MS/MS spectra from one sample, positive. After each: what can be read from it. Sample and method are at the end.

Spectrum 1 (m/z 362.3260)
  63.075/3
  80.905/3
  90.006/3
  96.878/4
  144.115/3
  153.832/3
  176.176/3
  256.262/21 C16H34NO+
  275.701/3
  300.289/40 C18H38NO2+ loss of C2H6O2
  362.325/100 precursor
Identity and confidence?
Best ion formula, uncertain: C20H44NO4+. Confidence 0.73. tR 3017 s.
Candidates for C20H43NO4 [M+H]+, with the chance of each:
CCCCCCCCCCCCN(CCOCCO)CCOCCO (0.14)
none of these (0.86)

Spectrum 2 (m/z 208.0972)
  120.081/100 C8H10N+ loss of C3H4O3
  135.068/2
  136.075/5 C8H10NO+ loss of C3H4O2
  162.091/14 C10H12NO+ loss of CH2O2
  166.086/30 C9H12NO2+ loss of C2H2O
  190.122/3
Identity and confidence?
Tentatively N-acetylphenylalanine, CC(=O)NC(Cc1ccccc1)C(=O)O (C11H13NO3, [M+H]+). Confidence 0.61. tR 3019 s.
Candidates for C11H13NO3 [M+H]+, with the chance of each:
N-acetylphenylalanine, CC(=O)NC(Cc1ccccc1)C(=O)O (0.61)
none of these (0.39)

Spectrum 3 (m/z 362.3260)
  70.066/2 C4H8N+
  73.051/1
  85.940/1
  142.827/1
  175.974/1
  256.263/20 C16H34NO+
  284.250/1
  300.288/39 C18H38NO2+ loss of C2H6O2
  327.962/1
  344.315/3 C20H42NO3+ loss of H2O
  362.325/100 precursor
Best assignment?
Ion C20H44NO4+, likely [M+H]+ of C20H43NO4; structure open. Confidence 0.86. tR 3021 s.
Candidates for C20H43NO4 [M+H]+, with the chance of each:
CCCCCCCCCCCCN(CCOCCO)CCOCCO (0.36)
none of these (0.64)

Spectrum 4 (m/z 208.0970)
  84.960/2
  120.081/100 C8H10N+ loss of C3H4O3
  135.068/2
  136.075/6 C8H10NO+ loss of C3H4O2
  148.075/4
  162.091/13 C10H12NO+ loss of CH2O2
  166.086/26 C9H12NO2+ loss of C2H2O
  183.804/2
  188.231/2
  190.122/4
What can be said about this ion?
Tentatively N-acetylphenylalanine, CC(=O)NC(Cc1ccccc1)C(=O)O (C11H13NO3, [M+H]+). Likely class: Carboxylic acids and derivatives. Confidence 0.61. tR 3021 s.
Candidates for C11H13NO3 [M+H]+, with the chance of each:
N-acetylphenylalanine, CC(=O)NC(Cc1ccccc1)C(=O)O (0.61)
none of these (0.39)

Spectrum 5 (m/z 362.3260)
  63.045/1
  68.987/1
  70.066/2 C4H8N+
  88.076/2 C4H10NO+
  132.102/2 C6H14NO2+
  134.989/1
  146.117/2 C7H16NO2+
  226.999/1
  256.262/23 C16H34NO+
  293.880/1
  300.289/42 C18H38NO2+ loss of C2H6O2
  344.312/2
  362.325/100 precursor
Best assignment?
[M+H]+ of C20H43NO4; a weak lead is CCCCCCCCCCCCN(CCOCCO)CCOCCO or something close to it. Confidence 0.52. tR 3022 s.
Candidates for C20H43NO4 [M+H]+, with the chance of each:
CCCCCCCCCCCCN(CCOCCO)CCOCCO (0.39)
none of these (0.61)

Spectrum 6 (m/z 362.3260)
  54.003/1
  70.066/1
  71.885/1
  83.082/1
  91.877/1
  132.101/2 C6H14NO2+
  256.262/21 C16H34NO+
  300.288/38 C18H38NO2+ loss of C2H6O2
  344.315/1
  362.325/100 precursor
What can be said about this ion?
[M+H]+ of C20H43NO4; a weak lead is CCCCCCCCCCCCN(CCOCCO)CCOCCO or something close to it. Confidence 0.52. tR 3023 s.
Candidates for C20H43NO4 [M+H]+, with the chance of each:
CCCCCCCCCCCCN(CCOCCO)CCOCCO (0.38)
none of these (0.62)

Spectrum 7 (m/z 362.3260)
  52.944/1
  70.066/2
  88.076/2 C4H10NO+
  91.883/1
  132.102/1
  146.117/2
  256.262/18 C16H34NO+
  300.289/46 C18H38NO2+ loss of C2H6O2
  362.325/100 precursor
What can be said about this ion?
[M+H]+ of C20H43NO4; a weak lead is CCCCCCCCCCCCN(CCOCCO)CCOCCO or something close to it. Confidence 0.52. tR 3025 s.
Candidates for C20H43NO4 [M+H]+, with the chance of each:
CCCCCCCCCCCCN(CCOCCO)CCOCCO (0.39)
none of these (0.61)

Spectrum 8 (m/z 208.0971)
  80.892/2
  88.002/2
  120.081/100 C8H10N+ loss of C3H4O3
  136.075/6 C8H10NO+ loss of C3H4O2
  162.091/14 C10H12NO+ loss of CH2O2
  166.085/30 C9H12NO2+ loss of C2H2O
  190.123/2
Best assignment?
Tentatively N-acetylphenylalanine, CC(=O)NC(Cc1ccccc1)C(=O)O (C11H13NO3, [M+H]+). Likely class: Carboxylic acids and derivatives. Confidence 0.61. tR 3025 s.
Candidates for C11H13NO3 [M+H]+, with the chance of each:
N-acetylphenylalanine, CC(=O)NC(Cc1ccccc1)C(=O)O (0.61)
none of these (0.39)

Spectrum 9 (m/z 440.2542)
  107.898/6
  175.086/62 C10H11N2O+
  177.066/44 C9H9N2O2+
  187.050/7 C10H7N2O2+
  201.066/31 C11H9N2O2+
  218.092/9 C11H12N3O2+
  219.077/22 C11H11N2O3+
  440.255/100 precursor
What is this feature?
Best ion formula, uncertain: C25H34N3O4+. Confidence 0.82. tR 3025 s.

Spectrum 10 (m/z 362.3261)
  65.995/1
  70.066/2 C4H8N+
  88.076/1
  91.877/1
  102.092/1
  132.102/2 C6H14NO2+
  146.116/1
  148.833/1
  256.262/17 C16H34NO+
  300.288/42 C18H38NO2+ loss of C2H6O2
  344.316/2
  362.325/100 precursor
Best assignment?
[M+H]+ of C20H43NO4; a weak lead is CCCCCCCCCCCCN(CCOCCO)CCOCCO or something close to it. Confidence 0.52. tR 3026 s.
Candidates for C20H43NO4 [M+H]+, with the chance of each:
CCCCCCCCCCCCN(CCOCCO)CCOCCO (0.39)
none of these (0.61)

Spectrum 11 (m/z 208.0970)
  80.019/1
  91.884/2
  99.085/2
  120.081/100 C8H10N+ loss of C3H4O3
  131.049/2
  135.067/2
  136.075/5 C8H10NO+ loss of C3H4O2
  162.091/12 C10H12NO+ loss of CH2O2
  164.106/2
  166.086/27 C9H12NO2+ loss of C2H2O
  174.817/1
  190.122/2
What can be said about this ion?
Tentatively N-acetylphenylalanine, CC(=O)NC(Cc1ccccc1)C(=O)O (C11H13NO3, [M+H]+). Confidence 0.61. tR 3026 s.
Candidates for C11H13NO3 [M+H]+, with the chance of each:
N-acetylphenylalanine, CC(=O)NC(Cc1ccccc1)C(=O)O (0.61)
none of these (0.39)

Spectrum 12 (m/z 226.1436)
  56.044/4
  128.147/5
  138.091/17 C8H12NO+ loss of C4H8O2
  170.883/5
  185.127/9
  208.132/24 C12H18NO2+ loss of H2O
  226.143/100 precursor
Which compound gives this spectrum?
Best ion formula, uncertain: C12H20NO3+. This spectrum alone may not be enough to confirm it. Confidence 0.74. tR 3027 s.

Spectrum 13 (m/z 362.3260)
  56.893/1
  58.029/1
  58.981/1
  70.066/2
  80.109/1
  84.894/1
  88.076/1
  132.101/3 C6H14NO2+
  146.118/2 C7H16NO2+
  212.237/1
  214.823/1
  250.288/1
  256.262/17 C16H34NO+
  300.289/46 C18H38NO2+ loss of C2H6O2
  335.300/1
  344.317/1
  362.325/100 precursor
Annotation?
[M+H]+ of C20H43NO4; a weak lead is CCCCCCCCCCCCN(CCOCCO)CCOCCO or something close to it. Confidence 0.52. tR 3028 s.
Candidates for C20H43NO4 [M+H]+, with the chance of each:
CCCCCCCCCCCCN(CCOCCO)CCOCCO (0.39)
none of these (0.61)

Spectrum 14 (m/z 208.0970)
  84.960/3
  91.054/2
  91.884/2
  120.081/100 C8H10N+ loss of C3H4O3
  135.068/2
  136.075/5 C8H10NO+ loss of C3H4O2
  148.074/2
  148.110/1
  162.091/14 C10H12NO+ loss of CH2O2
  166.086/31 C9H12NO2+ loss of C2H2O
  190.122/3
Identity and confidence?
Tentatively N-acetylphenylalanine, CC(=O)NC(Cc1ccccc1)C(=O)O (C11H13NO3, [M+H]+). Confidence 0.61. tR 3028 s.
Candidates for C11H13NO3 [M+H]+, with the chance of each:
N-acetylphenylalanine, CC(=O)NC(Cc1ccccc1)C(=O)O (0.61)
none of these (0.39)

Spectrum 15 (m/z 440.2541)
  65.069/5
  175.086/51 C10H11N2O+
  177.065/32 C9H9N2O2+
  187.050/10 C10H7N2O2+
  201.066/31 C11H9N2O2+
  219.075/11 C11H11N2O3+
  256.322/6
  422.245/10 C25H32N3O3+ loss of H2O
  440.253/100 precursor
Best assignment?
Best ion formula, uncertain: C25H34N3O4+. Confidence 0.82. tR 3028 s.

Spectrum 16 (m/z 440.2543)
  175.086/43 C10H11N2O+
  177.065/37 C9H9N2O2+
  201.065/20 C11H9N2O2+
  219.076/20 C11H11N2O3+
  357.956/7
  408.227/13 C24H30N3O3+ loss of CH4O
  414.004/7
  440.254/100 precursor
Identity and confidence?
Best ion formula, uncertain: C25H34N3O4+. A better scan would help confirm this. Confidence 0.81. tR 3030 s.

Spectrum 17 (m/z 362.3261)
  58.931/1
  91.878/1
  146.117/2
  159.182/1
  162.194/2
  187.823/2
  224.104/1
  256.263/12 C16H34NO+
  300.288/38 C18H38NO2+ loss of C2H6O2
  317.116/2
  362.325/100 precursor
What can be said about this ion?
Ion C20H44NO4+, likely [M+H]+ of C20H43NO4; structure open. A better scan would help confirm this. Confidence 0.81. tR 3030 s.
Candidates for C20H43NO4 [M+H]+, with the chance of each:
CCCCCCCCCCCCN(CCOCCO)CCOCCO (0.39)
none of these (0.61)

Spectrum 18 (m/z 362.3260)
  132.101/2 C6H14NO2+
  152.998/2
  163.173/2
  165.891/2
  196.903/2
  256.262/14 C16H34NO+
  283.854/2
  300.288/47 C18H38NO2+ loss of C2H6O2
  362.325/100 precursor
Annotation?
Ion C20H44NO4+, likely [M+H]+ of C20H43NO4; structure open. Likely class: Organonitrogen compounds. Confidence 0.86. tR 3032 s.
Candidates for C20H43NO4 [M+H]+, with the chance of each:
CCCCCCCCCCCCN(CCOCCO)CCOCCO (0.36)
none of these (0.64)

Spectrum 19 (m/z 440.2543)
  91.884/8
  175.086/29 C10H11N2O+
  177.066/15 C9H9N2O2+
  201.066/16 C11H9N2O2+
  219.076/13 C11H11N2O3+
  231.285/6
  296.711/5
  335.863/6
  337.224/6 C19H31NO4+•
  364.236/5 C23H30N3O+ loss of C2H4O3
  440.252/100 precursor
Which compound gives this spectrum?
Best ion formula, uncertain: C25H34N3O4+. Confidence 0.53. tR 3032 s.

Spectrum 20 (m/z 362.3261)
  70.066/3 C4H8N+
  98.927/2
  256.263/11 C16H34NO+
  266.814/2
  300.288/41 C18H38NO2+ loss of C2H6O2
  300.321/3
  337.895/3
  359.010/3
  362.325/100 precursor
Best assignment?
Ion C20H44NO4+, likely [M+H]+ of C20H43NO4; structure open. Confidence 0.84. tR 3033 s.
Candidates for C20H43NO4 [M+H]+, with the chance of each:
CCCCCCCCCCCCN(CCOCCO)CCOCCO (0.48)
none of these (0.52)

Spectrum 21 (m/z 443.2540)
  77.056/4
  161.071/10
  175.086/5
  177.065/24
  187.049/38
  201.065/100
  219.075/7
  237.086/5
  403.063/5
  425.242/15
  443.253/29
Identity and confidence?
Losses from the precursor: H2O to 425.242. Candidate ion formulas, none certain: C25H35N2O5+ 0.81; C21H41NaO6P+ 0.08. If right, neutral C25H34N2O5, [M+H]+. If C25H35N2O5+: assigned ions: 425.242 C25H33N2O4+, 237.086 C11H13N2O4+, 219.075 C11H11N2O3+, 201.065 C11H9N2O2+, 187.049 C10H7N2O2+, 177.065 C9H9N2O2+, 175.086 C10H11N2O+, 161.071 C9H9N2O+. tR 3034 s.

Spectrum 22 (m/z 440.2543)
  91.884/12
  121.977/8
  164.970/7
  175.086/39 C10H11N2O+
  177.065/20 C9H9N2O2+
  201.066/22 C11H9N2O2+
  347.187/8 C23H25NO2+•
  440.252/100 precursor
What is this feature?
Best ion formula, uncertain: C25H34N3O4+. Confidence 0.53. tR 3034 s.

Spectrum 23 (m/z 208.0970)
  91.883/2
  120.081/100 C8H10N+ loss of C3H4O3
  135.067/2
  136.075/5 C8H10NO+ loss of C3H4O2
  148.075/2
  149.059/3
  162.091/16 C10H12NO+ loss of CH2O2
  166.086/28 C9H12NO2+ loss of C2H2O
  190.122/4
Best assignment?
Tentatively N-acetylphenylalanine, CC(=O)NC(Cc1ccccc1)C(=O)O (C11H13NO3, [M+H]+). Confidence 0.61. tR 3035 s.
Candidates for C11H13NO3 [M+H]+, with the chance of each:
N-acetylphenylalanine, CC(=O)NC(Cc1ccccc1)C(=O)O (0.61)
none of these (0.39)

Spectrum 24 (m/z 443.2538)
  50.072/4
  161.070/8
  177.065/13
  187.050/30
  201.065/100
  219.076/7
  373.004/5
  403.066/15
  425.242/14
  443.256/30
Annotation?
Losses from the precursor: H2O to 425.242. Candidate ion formulas, none certain: C25H35N2O5+ 0.74; C21H41NaO6P+ 0.12. If right, neutral C25H34N2O5, [M+H]+. If C25H35N2O5+: fragment formulas: 425.242 C25H33N2O4+, 219.076 C11H11N2O3+, 201.065 C11H9N2O2+, 187.050 C10H7N2O2+, 177.065 C9H9N2O2+, 161.070 C9H9N2O+. tR 3035 s.

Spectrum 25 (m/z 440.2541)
  166.841/5
  175.086/35 C10H11N2O+
  177.066/24 C9H9N2O2+
  201.065/14 C11H9N2O2+
  219.074/6
  397.982/5
  408.224/9 C24H30N3O3+ loss of CH4O
  440.253/100 precursor
What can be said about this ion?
Best ion formula, uncertain: C25H34N3O4+. Confidence 0.82. tR 3035 s.

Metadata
Organism: Streptomyces coelicolor
Mass spectrometer: Diones UltiMate 3000
Preparation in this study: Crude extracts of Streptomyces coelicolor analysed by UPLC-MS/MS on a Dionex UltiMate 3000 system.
Study: Streptomyces data August 2019
